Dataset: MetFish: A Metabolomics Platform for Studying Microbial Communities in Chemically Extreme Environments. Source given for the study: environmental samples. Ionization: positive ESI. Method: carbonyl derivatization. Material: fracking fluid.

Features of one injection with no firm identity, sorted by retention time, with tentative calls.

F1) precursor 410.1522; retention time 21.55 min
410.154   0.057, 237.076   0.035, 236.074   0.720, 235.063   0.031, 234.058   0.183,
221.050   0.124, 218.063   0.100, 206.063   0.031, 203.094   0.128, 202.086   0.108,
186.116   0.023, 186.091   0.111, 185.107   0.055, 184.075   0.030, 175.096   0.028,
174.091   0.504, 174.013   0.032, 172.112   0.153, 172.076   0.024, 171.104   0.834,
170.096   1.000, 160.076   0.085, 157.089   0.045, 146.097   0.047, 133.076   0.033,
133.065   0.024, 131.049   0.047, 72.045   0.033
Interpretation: C22H24N3O3S+; most likely C22H23N3O3S as [M+H]+. No structure assigned.
Annotated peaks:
- 131.049 C9H7O+
- 146.097 C10H12N+
- 160.076 C10H10NO+
- 172.112 C12H14N+
- 185.107 C12H13N2+
- 186.091 C12H12NO+
- 202.086 C12H12NO2+
- 218.063 C12H12NOS+
- 410.154 precursor

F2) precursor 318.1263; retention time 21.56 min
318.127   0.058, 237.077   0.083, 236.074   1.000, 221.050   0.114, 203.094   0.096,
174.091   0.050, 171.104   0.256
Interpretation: C16H20N3O2S+; most likely C16H19N3O2S as [M+H]+. No structure assigned. Likely class: Naphthalenes. This scan alone may not settle the call.

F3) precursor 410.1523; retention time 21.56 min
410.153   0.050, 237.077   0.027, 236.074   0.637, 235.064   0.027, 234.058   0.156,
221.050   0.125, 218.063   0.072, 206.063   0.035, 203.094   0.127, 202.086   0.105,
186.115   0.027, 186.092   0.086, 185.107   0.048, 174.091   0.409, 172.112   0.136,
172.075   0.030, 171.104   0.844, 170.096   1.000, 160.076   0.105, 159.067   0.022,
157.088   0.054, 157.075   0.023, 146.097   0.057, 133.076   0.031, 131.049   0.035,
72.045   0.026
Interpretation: C22H24N3O3S+; most likely C22H23N3O3S as [M+H]+. No structure assigned.
Annotated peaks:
- 146.097 C10H12N+
- 160.076 C10H10NO+
- 172.112 C12H14N+
- 185.107 C12H13N2+
- 186.092 C12H12NO+
- 202.086 C12H12NO2+
- 410.153 precursor
